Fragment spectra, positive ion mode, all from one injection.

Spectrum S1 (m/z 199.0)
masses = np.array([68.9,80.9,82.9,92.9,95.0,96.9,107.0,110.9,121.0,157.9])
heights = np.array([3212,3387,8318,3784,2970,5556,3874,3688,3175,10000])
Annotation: Reads as inorganic or metal-containing ion. RT = 0.5 min

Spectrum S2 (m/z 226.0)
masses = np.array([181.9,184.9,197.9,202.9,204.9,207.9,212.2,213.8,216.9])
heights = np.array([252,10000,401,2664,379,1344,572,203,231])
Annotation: Reads as inorganic or metal-containing ion. RT = 1.1 min

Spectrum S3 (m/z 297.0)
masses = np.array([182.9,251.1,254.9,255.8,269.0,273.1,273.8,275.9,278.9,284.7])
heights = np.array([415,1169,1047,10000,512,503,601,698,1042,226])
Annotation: Reads as inorganic or metal-containing ion. RT = 1.2 min

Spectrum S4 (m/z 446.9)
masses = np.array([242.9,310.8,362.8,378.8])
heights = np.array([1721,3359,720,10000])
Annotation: Reads as inorganic or metal-containing ion. RT = 1.4 min

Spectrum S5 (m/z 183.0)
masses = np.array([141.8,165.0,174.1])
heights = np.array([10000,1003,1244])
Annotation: Reads as inorganic or metal-containing ion. RT = 1.4 min

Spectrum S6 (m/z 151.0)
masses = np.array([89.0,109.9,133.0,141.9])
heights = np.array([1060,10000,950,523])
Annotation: Reads as inorganic or metal-containing ion. RT = 1.5 min

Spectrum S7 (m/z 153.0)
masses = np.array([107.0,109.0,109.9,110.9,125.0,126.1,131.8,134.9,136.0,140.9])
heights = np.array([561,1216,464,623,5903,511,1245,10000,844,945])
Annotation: Reads as inorganic or metal-containing ion. RT = 1.5 min

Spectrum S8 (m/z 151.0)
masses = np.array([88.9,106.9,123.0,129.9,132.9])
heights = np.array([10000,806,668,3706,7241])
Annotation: Reads as inorganic or metal-containing ion. RT = 2.7 min

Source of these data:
Source given for the study: sea water
Mass spectrometer: TSQ Vantage (Thermo Scientific)
Method: reverse phase LC, TSQ Vantage SRM, ESI
Setting: coastal bay, surface water
Material: surface seawater
Title: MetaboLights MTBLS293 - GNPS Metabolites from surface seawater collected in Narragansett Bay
